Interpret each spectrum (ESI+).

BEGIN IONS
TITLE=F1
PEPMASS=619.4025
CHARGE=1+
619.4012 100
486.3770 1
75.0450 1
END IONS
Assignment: Ion formula probably C30H60NaO11+. This ion alone may not settle the call. It comes off at 585 s.

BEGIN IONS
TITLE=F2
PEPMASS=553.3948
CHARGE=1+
227.1999 100 C14H27O2+
473.3423 14
184.0719 4
367.1147 3
89.0576 3
133.0840 3
END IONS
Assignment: Ion C28H57O10+, likely [M+H]+ of C28H56O10; structure open. A better scan would help confirm this. (p = 0.77). It comes off at 587 s.
Chance of each structure for C28H56O10 [M+H]+: CCCCCCCCCCCC(=O)OCCOCCOCCOCCOCCOCCOCCOCCO, p=0.27; other, p=0.73

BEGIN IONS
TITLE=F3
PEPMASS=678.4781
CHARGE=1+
133.0854 100 C6H13O3+
89.0592 96 C4H9O2+
291.2309 83 C19H31O2+
247.2047 70 C17H27O+
165.0905 23 C10H13O2+
177.1114 20 C8H17O4+
87.0435 20 C4H7O2+
71.0850 19 C5H11+
121.0642 19 C8H9O+
85.1006 18 C6H13+
147.0796 14 C10H11O+
131.0699 8 C6H11O3+
209.1166 7 C12H17O3+
273.2202 7 C19H29O+
191.1065 7 C12H15O2+
107.0694 6 C4H11O3+
149.0957 6 C10H13O+
184.0729 5
57.0695 4 C4H9+
163.1111 4
289.2520 4
335.2564 3
193.1218 3
175.0957 3
130.0855 3
245.1895 3
211.1325 3
167.1057 2
END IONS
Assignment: [M+NH4]+ of C35H64O11; a weak lead is CCCCCCCCCc1ccc(OCCOCCOCCOCCOCCOCCOCCOCCOCCOCCO)cc1 or something close to it. Class: Phenol ethers. (p = 0.52). It comes off at 591 s.
Chance of each structure for C35H64O11 [M+NH4]+: CCCCCCCCCc1ccc(OCCOCCOCCOCCOCCOCCOCCOCCOCCOCCO)cc1, p=0.18; CCCCCCC(C)(C)c1ccc(OCCOCCOCCOCCOCCOCCOCCOCCOCCOCCO)cc1, p=0.14; CC(C)CC(C)CC(C)c1ccc(OCCOCCOCCOCCOCCOCCOCCOCCOCCOCCO)cc1, p=0.06; other, p=0.62

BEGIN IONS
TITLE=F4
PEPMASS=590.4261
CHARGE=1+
133.0855 100
291.2310 82 C19H31O2+
89.0592 78
247.2050 56 C17H27O+
165.0905 35 C10H13O2+
121.0643 26 C8H9O+
177.1116 23
71.0851 20 C5H11+
85.1007 18 C6H13+
147.0801 15 C10H11O+
209.1169 13 C12H17O3+
87.0436 12 C4H7O2+
107.0699 6 C4H11O3+
149.0950 6 C10H13O+
273.2194 5 C19H29O+
131.0692 5 C6H11O3+
193.1211 4
191.1059 4
163.1110 3
289.2512 3
359.2021 3
57.0696 2
175.0941 2
END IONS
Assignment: [M+NH4]+ of C31H56O9; a weak lead is CCCCCCCCCc1ccc(OCCOCCOCCOCCOCCOCCOCCOCCO)cc1 or something close to it. Class: Phenol ethers. (p = 0.52). It comes off at 593 s.
Chance of each structure for C31H56O9 [M+NH4]+: CCCCCCCCCc1ccc(OCCOCCOCCOCCOCCOCCOCCOCCO)cc1, p=0.30; CCCCCCC(C)(C)c1ccc(OCCOCCOCCOCCOCCOCCOCCOCCO)cc1, p=0.20; other, p=0.50

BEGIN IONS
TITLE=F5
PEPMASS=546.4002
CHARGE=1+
133.0854 100
291.2310 89 C19H31O2+
89.0592 86
247.2049 55 C17H27O+
165.0905 42 C10H13O2+
121.0643 35 C8H9O+
177.1117 22
71.0851 20 C5H11+
209.1166 20 C12H17O3+
85.1007 19 C6H13+
147.0800 15 C10H11O+
149.0955 10 C10H13O+
163.1112 9 C11H15O+
87.0435 8 C4H7O2+
107.0698 6 C4H11O3+
403.2308 6 C20H35O8+
191.1060 5 C12H15O2+
135.0800 5 C9H11O+
335.2575 5
193.1209 4
57.0695 4
315.1787 3
131.0701 3
273.2198 3
167.1062 3
130.0859 3
359.2049 3
221.1379 2
END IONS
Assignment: [M+NH4]+ of C29H52O8; a weak lead is CCCCCCCCCc1ccc(OCCOCCOCCOCCOCCOCCOCCO)cc1 or something close to it. Class: Benzene and substituted derivatives. (p = 0.52). It comes off at 596 s.
Chance of each structure for C29H52O8 [M+NH4]+: CCCCCCCCCc1ccc(OCCOCCOCCOCCOCCOCCOCCO)cc1, p=0.22; CCCCCCC(C)(C)c1ccc(OCCOCCOCCOCCOCCOCCOCCO)cc1, p=0.18; other, p=0.60

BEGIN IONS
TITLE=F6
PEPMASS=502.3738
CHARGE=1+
133.0854 100
89.0592 86
291.2308 80
165.0904 67 C10H13O2+
247.2045 45 C17H27O+
121.0643 44 C8H9O+
209.1165 30 C12H17O3+
177.1118 26
359.2049 22 C18H31O7+
71.0851 19 C5H11+
85.1007 19 C6H13+
147.0799 17 C10H11O+
149.0952 11 C10H13O+
163.1113 8 C11H15O+
271.1541 7
135.0797 7 C9H11O+
107.0701 7 C4H11O3+
315.1804 6
87.0432 6 C4H7O2+
485.3383 4
236.1477 4 C10H22NO5+
404.2731 4
193.1213 4
484.3988 3
93.0690 3
57.0697 3
161.0952 3
335.2568 3
END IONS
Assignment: [M+NH4]+ of C27H48O7; a weak lead is CCCCCCCCCc1ccc(OCCOCCOCCOCCOCCOCCO)cc1 or something close to it. Class: Benzene and substituted derivatives. (p = 0.51). It comes off at 597 s.
Chance of each structure for C27H48O7 [M+NH4]+: CCCCCCC(C)(C)c1ccc(OCCOCCOCCOCCOCCOCCO)cc1, p=0.21; CCCCCCCCCc1ccc(OCCOCCOCCOCCOCCOCCO)cc1, p=0.14; other, p=0.65

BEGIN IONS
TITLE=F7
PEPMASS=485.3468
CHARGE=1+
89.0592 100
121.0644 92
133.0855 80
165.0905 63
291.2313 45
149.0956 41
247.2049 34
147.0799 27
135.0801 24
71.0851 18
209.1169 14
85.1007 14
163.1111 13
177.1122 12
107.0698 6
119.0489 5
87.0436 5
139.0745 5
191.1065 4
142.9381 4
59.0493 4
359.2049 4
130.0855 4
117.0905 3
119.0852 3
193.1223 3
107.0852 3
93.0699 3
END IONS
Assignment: Formula candidates: C27H49O7+ 0.89. If right, neutral C27H48O7, [M+H]+. If C27H49O7+: peaks explained: 291.2313 C19H31O2+, 247.2049 C17H27O+, 209.1169 C12H17O3+, 191.1065 C12H15O2+, 165.0905 C10H13O2+, 163.1111 C11H15O+, 149.0956 C10H13O+, 147.0799 C10H11O+, 139.0745 C8H11O2+, 135.0801 C9H11O+, 121.0644 C8H9O+, 119.0489 C8H7O+, 107.0698 C4H11O3+, 87.0436 C4H7O2+, 85.1007 C6H13+, 71.0851 C5H11+, 59.0493 C3H7O+. It comes off at 600 s.

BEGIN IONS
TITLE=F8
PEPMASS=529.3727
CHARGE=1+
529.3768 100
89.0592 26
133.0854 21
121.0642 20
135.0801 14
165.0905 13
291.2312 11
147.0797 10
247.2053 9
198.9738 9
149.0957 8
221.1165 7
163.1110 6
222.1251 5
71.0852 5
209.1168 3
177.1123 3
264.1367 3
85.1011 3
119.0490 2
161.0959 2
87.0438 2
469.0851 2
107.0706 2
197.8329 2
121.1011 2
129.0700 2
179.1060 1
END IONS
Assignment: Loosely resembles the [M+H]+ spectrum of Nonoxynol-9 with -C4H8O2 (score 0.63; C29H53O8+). Formula candidates: C29H53O8+ 0.74. If right, neutral C29H52O8, [M+H]+. If C29H53O8+: fragments: 291.2312 C19H31O2+, 247.2053 C17H27O+, 221.1165 C13H17O3+, 209.1168 C12H17O3+, 179.1060 C11H15O2+, 165.0905 C10H13O2+, 163.1110 C11H15O+, 161.0959 C11H13O+, 149.0957 C10H13O+, 147.0797 C10H11O+, 135.0801 C9H11O+, 129.0700 C10H9+, 121.1011 C9H13+, 121.0642 C8H9O+, 119.0490 C8H7O+, 107.0706 C4H11O3+, 87.0438 C4H7O2+, 85.1011 C6H13+, 71.0852 C5H11+. It comes off at 600 s.

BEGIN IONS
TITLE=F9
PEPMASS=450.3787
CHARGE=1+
73.0643 100 C4H9O+
145.1218 14 C8H17O2+
155.0097 8
55.0545 5 C4H7+
314.2770 4
136.9996 3
END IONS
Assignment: Ion C24H52NO6+, likely [M+NH4]+ of C24H48O6; structure open. (p = 0.81). It comes off at 601 s.
Chance of each structure for C24H48O6 [M+NH4]+: 1,6,11,16,21,26-hexaoxacyclotriacontane, C1CCOCCCCOCCCCOCCCCOCCCCOCCCCOC1, p=0.48; other, p=0.52

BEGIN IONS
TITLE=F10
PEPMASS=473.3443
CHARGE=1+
473.3425 100 C24H50NaO7+ precursor
147.1164 1 C11H15+
109.1006 1 C8H13+
135.1167 1 C10H15+
107.0852 1 C8H11+
83.0852 1 C6H11+
95.0853 1 C7H11+
END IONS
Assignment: [M+Na]+ of C24H50O7; a weak lead is Hexaethylene glycol monododecyl ether, CCCCCCCCCCCCOCCOCCOCCOCCOCCOCCO or something close to it. Class: Organooxygen compounds. This ion alone may not settle the call. (p = 0.52). It comes off at 610 s.

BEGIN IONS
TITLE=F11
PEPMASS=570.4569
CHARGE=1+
133.0854 100 C6H13O3+
89.0592 85 C4H9O2+
177.1115 27 C8H17O4+
85.1007 20 C6H13+
71.0851 17 C5H11+
371.2283 9
87.0442 8 C4H7O2+
57.0702 7 C4H9+
107.0702 6 C4H11O3+
115.0869 5
END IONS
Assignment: [M+NH4]+ of C29H60O9; a weak lead is CCCCCCCCCCCCCOCCOCCOCCOCCOCCOCCOCCOCCO or something close to it. Class: Organooxygen compounds. (p = 0.53). It comes off at 613 s.
Chance of each structure for C29H60O9 [M+NH4]+: CCCCCCCCCCCCCOCCOCCOCCOCCOCCOCCOCCOCCO, p=0.33; CC(C)CCCCCCCCCCOCCOCCOCCOCCOCCOCCOCCOCCO, p=0.05; CCCCCCCCCCCC(C)OCCOCCOCCOCCOCCOCCOCCOCCO, p=0.04; other, p=0.58

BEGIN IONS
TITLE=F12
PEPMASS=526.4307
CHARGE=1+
133.0854 100
89.0592 76
177.1116 28
71.0852 20 C5H11+
327.2003 16 C14H31O8+
85.1009 16 C6H13+
117.0547 7 C5H9O3+
57.0701 7 C4H9+
283.1754 7
239.1500 6
113.1324 5 C8H17+
107.0700 5 C4H11O3+
60.9328 3
117.0915 3
195.1226 3
432.2992 3
373.8090 3
183.2106 3
101.9231 3
END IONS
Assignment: [M+NH4]+ of C27H56O8; a weak lead is CCCCCCCCCCCCCOCCOCCOCCOCCOCCOCCOCCO or something close to it. Class: Organooxygen compounds. (p = 0.69). It comes off at 613 s.
Chance of each structure for C27H56O8 [M+NH4]+: CCCCCCCCCCCCCOCCOCCOCCOCCOCCOCCOCCO, p=0.69; CC(C)CCCCCCCCCCOCCOCCOCCOCCOCCOCCOCCO, p=0.04; other, p=0.27

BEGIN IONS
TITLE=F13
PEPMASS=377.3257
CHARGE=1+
89.0593 100
133.0856 83
195.1223 65 C8H19O5+
71.0852 36 C5H11+
85.1008 34 C6H13+
57.0696 19 C4H9+
151.0961 18 C6H15O4+
107.0698 15 C4H11O3+
177.1119 13
227.2003 3
99.1166 3
130.0859 3
297.2390 2
97.1008 2
END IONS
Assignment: [M+H]+ of C21H44O5; a weak lead is 2-[2-[2-(2-tridecoxyethoxy)ethoxy]ethoxy]ethanol, CCCCCCCCCCCCCOCCOCCOCCOCCO or something close to it. Class: Organooxygen compounds. (p = 0.58). It comes off at 614 s.
Chance of each structure for C21H44O5 [M+H]+: 2-[2-[2-(2-tridecoxyethoxy)ethoxy]ethoxy]ethanol, CCCCCCCCCCCCCOCCOCCOCCOCCO, p=0.58; other, p=0.42

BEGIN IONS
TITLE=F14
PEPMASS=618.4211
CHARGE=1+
117.0542 100 C5H9O3+
291.2313 33 C19H31O2+
247.2054 22 C17H27O+
618.4146 18 C32H60NO10+ precursor
161.0805 13 C7H13O4+
71.0857 7 C5H11+
431.2930 5
73.8911 5
210.9733 5
121.0642 5 C8H9O+
293.9459 5
133.0865 5
154.0133 5 C6H4NO4+
165.0907 5 C10H13O2+
516.8115 5
298.7014 5
183.9442 5
END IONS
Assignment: [M+NH4]+ of C32H56O10; a weak lead is CCCCCCCCCc1ccc(OCCOCCOCCOCCOCCOCCOCCOCC(=O)OC)cc1 or something close to it. Class: Phenol ethers. (p = 0.52). It comes off at 615 s.
Chance of each structure for C32H56O10 [M+NH4]+: CCCCCCCCCc1ccc(OCCOCCOCCOCCOCCOCCOCCOCC(=O)OC)cc1, p=0.35; CCCCCCCCCc1ccc(OCCOCCOCCOCCOCCOCCOCCOCCC(=O)O)cc1, p=0.07; other, p=0.58

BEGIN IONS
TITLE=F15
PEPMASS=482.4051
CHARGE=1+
133.0855 100
89.0592 92
283.1744 36 C12H27O7+
177.1116 30
85.1007 18 C6H13+
71.0851 17 C5H11+
239.1488 8 C10H23O6+
195.1223 8 C8H19O5+
57.0701 8 C4H9+
482.4048 7 C25H56NO7+ precursor
107.0698 7 C4H11O3+
151.0960 4 C6H15O4+
99.1168 4
104.1062 3
140.1434 3
87.0440 3
130.0861 2
127.1482 2
END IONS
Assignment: Ion C25H56NO7+, likely [M+NH4]+ of C25H52O7; structure open. (p = 0.87). It comes off at 616 s.
Chance of each structure for C25H52O7 [M+NH4]+: CCCCCCCCCCCCCOCCOCCOCCOCCOCCOCCO, p=0.27; CCCCCCCCCCCC(C)OCCOCCOCCOCCOCCOCCO (in silico), p=0.08; other, p=0.65

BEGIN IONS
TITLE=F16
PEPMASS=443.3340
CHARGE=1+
443.3333 100 C23H48NaO6+ precursor
117.0542 2 C5H9O3+
118.0576 1
142.9383 1
END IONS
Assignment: Ion C23H48NaO6+, likely [M+Na]+ of C23H48O6; structure open. This ion alone may not settle the call. (p = 0.74). It comes off at 620 s.

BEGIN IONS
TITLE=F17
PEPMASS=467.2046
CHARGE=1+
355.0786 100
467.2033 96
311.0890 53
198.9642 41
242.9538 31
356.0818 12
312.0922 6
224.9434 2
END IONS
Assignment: Formula candidates: C19H35N2O9S+ 0.14. It comes off at 622 s.

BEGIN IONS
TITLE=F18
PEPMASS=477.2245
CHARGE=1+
477.2232 100 C27H34NaO6+ precursor
279.0620 69 C15H12NaO4+
389.1712 17 C23H26NaO4+
111.1163 17 C8H15+
280.0653 9
390.1746 4
171.0048 3
69.0695 3 C5H9+
91.0537 2
199.1687 2
END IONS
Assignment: [M+Na]+ of C27H34O6; a weak lead is CC(C)C(=O)OCC(C)(C)C(OC(=O)c1ccccc1C(=O)OCc1ccccc1)C(C)C or something close to it. Class: Benzene and substituted derivatives. (p = 0.56). It comes off at 624 s.
Chance of each structure for C27H34O6 [M+Na]+: CC(C)C(=O)OCC(C)(C)C(OC(=O)c1ccccc1C(=O)OCc1ccccc1)C(C)C, p=0.56; CCCC(=O)OCC(C)(C)C(OC(=O)c1ccccc1C(=O)OCc1ccccc1)C(C)C, p=0.08; CC(C)C(=O)OC(C(C)C)C(C)(C)COC(=O)c1ccccc1C(=O)OCc1ccccc1 (in silico), p=0.03; other, p=0.33

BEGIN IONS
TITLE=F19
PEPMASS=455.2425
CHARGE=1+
97.1006 100 C7H13+
125.0956 95 C8H13O+
109.1007 88 C8H13+
189.1123 78 C9H17O4+
95.0850 67 C7H11+
231.0622 67
83.0850 53 C6H11+
437.3403 51
123.1164 50 C9H15+
437.2973 48
121.1004 44 C9H13+
135.1164 40 C10H15+
81.0695 38 C6H9+
137.1320 35 C10H17+
107.0850 34 C8H11+
149.0954 33 C10H13O+
161.1317 32 C12H17+
133.1007 31 C10H13+
129.0541 31 C6H9O3+
115.0748 31 C6H11O2+
69.0695 30 C5H9+
71.0853 29 C5H11+
363.1911 28
285.1829 26 C19H25O2+
229.1579 26 C16H21O+
171.1159 25 C13H15+
119.0851 25 C9H11+
111.1162 24 C8H15+
END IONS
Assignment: Ion formula probably C27H35O6+. A better scan would help confirm this. (p = 0.82). It comes off at 625 s.

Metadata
Source given for the study: environmental samples
Mass spectrometer: LTQ Orbitrap Elite
Material: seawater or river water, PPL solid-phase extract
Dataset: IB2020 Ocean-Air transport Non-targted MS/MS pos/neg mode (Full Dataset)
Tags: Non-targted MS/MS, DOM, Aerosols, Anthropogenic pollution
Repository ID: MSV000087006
